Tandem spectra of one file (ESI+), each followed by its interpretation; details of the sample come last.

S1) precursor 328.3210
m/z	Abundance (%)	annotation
55.055	2	C4H7+
67.054	1	C5H7+
69.070	1	C5H9+
81.070	2	C6H9+
83.086	3	C6H11+
91.054	1	C7H7+
93.070	5	C7H9+
95.086	2	C7H11+
97.101	2	C7H13+
99.044	3	C5H7O2+
107.086	2	C8H11+
109.101	2	C8H13+
111.080	2	C7H11O+
125.096	2	C8H13O+
188.164	2	C10H22NO2+ (loss of C10H20)
245.069	1
293.211	2
328.321	100	C20H42NO2+ (precursor)
Interpretation: Ion formula probably C20H42NO2+. Elutes at 5.4 min.

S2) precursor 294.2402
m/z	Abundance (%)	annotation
69.070	6	C5H9+
81.070	9	C6H9+
93.070	7	C7H9+
95.049	5	C6H7O+ (loss of C10H26NNaO)
95.086	11	C7H11+ (loss of C9H22NNaO2)
107.086	10	C8H11+ (loss of C8H22NNaO2)
109.101	6	C8H13+ (loss of C8H20NNaO2)
111.044	21
121.101	12	C9H13+ (loss of C7H20NNaO2)
123.080	7	C8H11O+ (loss of C8H22NNaO)
125.096	6	C8H13O+ (loss of C8H20NNaO)
135.117	5	C10H15+ (loss of C6H18NNaO2)
149.133	6	C11H17+ (loss of C5H16NNaO2)
151.112	6	C10H15O+ (loss of C6H18NNaO)
177.164	16	C13H21+ (loss of C3H12NNaO2)
275.200	5
277.216	8
294.241	100	C16H33NNaO2+ (precursor)
Interpretation: Composition C16H33NNaO2+; not identified further. Another ion of the same compound would help confirm this. Elutes at 5.4 min.

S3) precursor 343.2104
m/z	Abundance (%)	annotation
71.086	6	C5H11+
81.070	7	C6H9+
95.086	9	C7H11+
97.101	6	C7H13+
99.080	6	C6H11O+
105.034	28	C7H5O+
107.085	5	C8H11+
125.096	8	C8H13O+
135.117	5	C10H15+
137.060	5	C8H9O2+
161.132	9	C12H17+ (loss of C6H14O6)
163.075	49	C10H11O2+ (loss of C8H20O4)
179.143	9	C12H19O+ (loss of C6H12O5)
189.112	5	C9H17O4+ (loss of C9H14O2)
215.164	5	C12H23O3+ (loss of C6H8O3)
240.232	70
241.235	5
343.211	100	C18H31O6+ (precursor)
Interpretation: Ion formula probably C18H31O6+. A better scan would help confirm this. Elutes at 5.3 min.

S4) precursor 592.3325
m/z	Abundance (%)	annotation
83.085	12	C6H11+
97.101	17	C7H13+
125.096	30	C8H13O+
143.070	15	C7H11O3+
175.097	16	C8H15O4+
189.112	37	C9H17O4+
199.097	16	C10H15O4+
213.112	30	C11H17O4+
227.128	100	C12H19O4+
245.138	13	C12H21O5+
369.190	18	C19H29O7+
383.207	12	C20H31O7+
387.201	42	C19H31O8+
397.222	15	C21H33O7+ (loss of C7H17NO5)
401.217	19	C20H33O8+ (loss of C8H17NO4)
415.233	19	C21H35O8+ (loss of C7H15NO4)
539.285	23	C28H43O10+ (loss of 2 H2O + NH3)
557.295	22	C28H45O11+ (loss of H2O + NH3)
Interpretation: Ion formula probably C28H50NO12+. Elutes at 5.4 min.

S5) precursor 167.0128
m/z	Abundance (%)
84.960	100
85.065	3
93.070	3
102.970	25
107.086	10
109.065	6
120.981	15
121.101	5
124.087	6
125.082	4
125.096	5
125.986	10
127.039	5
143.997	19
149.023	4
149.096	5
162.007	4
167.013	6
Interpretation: Reads as inorganic or metal-containing ion. Elutes at 5.3 min.

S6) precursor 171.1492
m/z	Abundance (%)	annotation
55.055	2	C4H7+ (loss of C5H12N2O)
69.070	2
72.044	28	C3H6NO+ (loss of C6H13N)
83.086	8	C6H11+ (loss of C3H8N2O)
84.044	6	C4H6NO+ (loss of C5H13N)
89.071	57	C3H9N2O+ (loss of C6H10)
97.008	4
120.024	3
125.096	2	C8H13O+ (loss of CH6N2)
125.961	2
130.008	3
130.050	11
130.159	2
130.966	4
148.018	9
148.977	14
153.091	2
171.149	100	C9H19N2O+ (precursor)
Interpretation: Ion C9H19N2O+, likely [M+H]+ of C9H18N2O; structure open. A better scan would help confirm this. Elutes at 5.3 min.
Ranked candidates for C9H18N2O [M+H]+: 3-Cyclohexyl-1,1-dimethylurea, CN(C)C(=O)NC1CCCCC1, p=29% | not listed, p=71%

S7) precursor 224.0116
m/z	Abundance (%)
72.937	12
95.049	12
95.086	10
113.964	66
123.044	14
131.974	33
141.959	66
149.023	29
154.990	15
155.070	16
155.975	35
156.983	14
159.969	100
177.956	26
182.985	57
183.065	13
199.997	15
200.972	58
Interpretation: Probably not a sample metabolite as such: iron adduct ion, FeC7H10N3O2+. Elutes at 5.3 min.

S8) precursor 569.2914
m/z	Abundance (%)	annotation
59.049	6	C3H7O+
83.085	4	C6H11+
89.060	4	C4H9O2+
97.101	4	C7H13+
99.044	3	C5H7O2+
103.075	3	C5H11O2+
107.086	3	C8H11+
111.080	3	C7H11O+
125.096	6	C8H13O+
175.097	3	C8H15O4+
189.112	5	C9H17O4+
211.093	4	C9H16NaO4+
227.128	5	C12H19O4+
245.137	3	C12H21O5+
381.188	12	C18H30NaO7+ (loss of C9H16O4)
395.203	3	C19H32NaO7+ (loss of C8H14O4)
409.224	4
569.293	100	C27H46NaO11+ (precursor)
Interpretation: Ion formula probably C27H46NaO11+. Elutes at 5.3 min.

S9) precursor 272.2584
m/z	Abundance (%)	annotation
57.070	4	C4H9+
58.065	9	C3H8N+
71.086	3	C5H11+
85.101	1	C6H13+ (loss of C10H21NO2)
104.071	18	C4H10NO2+ (loss of C12H24)
254.248	1
272.258	100	C16H34NO2+ (precursor)
Interpretation: Likely 2-(Dodecyldimethylammonio)acetate, CCCCCCCCCCCC[N+](C)(C)CC(=O)[O-] or a close isomer (C16H33NO2, [M+H]+). Likely class: Carboxylic acids and derivatives. Elutes at 5.4 min.
Ranked candidates for C16H33NO2 [M+H]+: 2-(Dodecyldimethylammonio)acetate, CCCCCCCCCCCC[N+](C)(C)CC(=O)[O-], p=82% | not listed, p=18%

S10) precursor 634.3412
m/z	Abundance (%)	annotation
59.049	16	C3H7O+
89.060	19	C4H9O2+
93.070	10	C7H9+
97.101	19	C7H13+
103.075	14	C5H11O2+
107.085	10	C8H11+
125.096	33	C8H13O+
139.075	54	C8H11O2+
167.070	32	C9H11O3+
189.112	43	C9H17O4+
227.128	100	C12H19O4+
228.132	9
245.138	18	C12H21O5+
397.222	13	C21H33O7+
411.200	49	C21H31O8+
415.232	43	C21H35O8+
429.211	17	C21H33O9+
581.294	33	C30H45O11+ (loss of 2 H2O + NH3)
Interpretation: Ion formula probably C30H52NO13+. Elutes at 5.3 min.

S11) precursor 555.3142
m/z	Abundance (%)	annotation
59.049	10	C3H7O+
81.070	5	C6H9+
83.086	7	C6H11+
93.070	4	C7H9+
95.085	6	C7H11+
97.101	11	C7H13+
107.085	5	C8H11+
109.101	5	C8H13+
111.080	4	C7H11O+
115.075	6	C6H11O2+
125.096	14	C8H13O+
189.112	8	C9H17O4+
227.127	9	C12H19O4+
367.208	11	C18H32NaO6+ (loss of C9H16O4)
381.227	5	C21H33O6+ (loss of C6H15NaO4)
395.204	11	C19H32NaO7+ (loss of C8H16O3)
409.219	5	C20H34NaO7+ (loss of C7H14O3)
555.314	100	C27H48NaO10+ (precursor)
Interpretation: Ion formula probably C27H48NaO10+. Elutes at 5.4 min.

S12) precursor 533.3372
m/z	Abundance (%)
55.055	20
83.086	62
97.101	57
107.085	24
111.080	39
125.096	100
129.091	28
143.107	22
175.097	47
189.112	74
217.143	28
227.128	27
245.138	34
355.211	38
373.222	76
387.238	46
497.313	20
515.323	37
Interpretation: Low-mass fragments fit 143.107 C8H15O2+, 129.091 C7H13O2+, 125.096 C8H13O+, 111.080 C7H11O+, 107.085 C8H11+, 97.101 C7H13+, 83.086 C6H11+, 55.055 C4H7+. Elutes at 5.4 min.

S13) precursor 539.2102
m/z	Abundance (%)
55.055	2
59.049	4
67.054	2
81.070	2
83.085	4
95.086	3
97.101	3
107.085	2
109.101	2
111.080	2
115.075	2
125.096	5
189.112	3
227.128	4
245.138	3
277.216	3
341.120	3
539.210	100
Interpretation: Low-mass fragments fit 125.096 C8H13O+, 115.075 C6H11O2+, 111.080 C7H11O+, 109.101 C8H13+, 107.085 C8H11+, 97.101 C7H13+, 95.086 C7H11+, 83.085 C6H11+, 81.070 C6H9+, 67.054 C5H7+, 59.049 C3H7O+, 55.055 C4H7+. Ranked ion formulas (unconfirmed): C24H36NaO12+ (score 0.42, explains 100%). Elutes at 5.3 min.

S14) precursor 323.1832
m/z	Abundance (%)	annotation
69.966	3
71.086	3	C5H11+
81.070	3	C6H9+
83.085	3	C6H11+
93.070	3	C7H9+
95.086	4	C7H11+
99.044	3	C5H7O2+
99.080	3	C6H11O+
107.086	3	C8H11+
109.101	3	C8H13+
123.080	3	C8H11O+
133.101	3	C10H13+ (loss of C6H15NaO5)
153.091	4	C9H13O2+ (loss of C7H15NaO3)
229.086	3
282.221	3
305.176	4
305.211	3
323.183	100	C16H28NaO5+ (precursor)
Interpretation: Ion C16H28NaO5+, likely [M+Na]+ of C16H28O5; structure open. A better scan would help confirm this. Elutes at 5.3 min.

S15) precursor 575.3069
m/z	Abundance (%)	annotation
83.086	38	C6H11+
97.101	24	C7H13+
111.080	27	C7H11O+
125.096	44	C8H13O+
139.075	20	C8H11O2+
153.091	13	C9H13O2+
157.086	19	C8H13O3+
175.097	51	C8H15O4+
189.112	50	C9H17O4+
213.112	87	C11H17O4+
227.128	100	C12H19O4+
245.138	13	C12H21O5+
369.190	22	C19H29O7+
383.206	33	C20H31O7+ (loss of C8H16O5)
387.201	36	C19H31O8+ (loss of C9H16O4)
401.217	44	C20H33O8+ (loss of C8H14O4)
539.285	27	C28H43O10+ (loss of 2 H2O)
557.294	21	C28H45O11+ (loss of H2O)
Interpretation: Ion formula probably C28H47O12+. Elutes at 5.4 min.

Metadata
Acquired on: Q Exactive
Study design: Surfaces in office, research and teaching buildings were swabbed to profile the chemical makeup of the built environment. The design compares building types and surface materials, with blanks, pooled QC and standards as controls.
Method: C18 positive ESI Q Exactive Plus
Run type: pooled QC
Title: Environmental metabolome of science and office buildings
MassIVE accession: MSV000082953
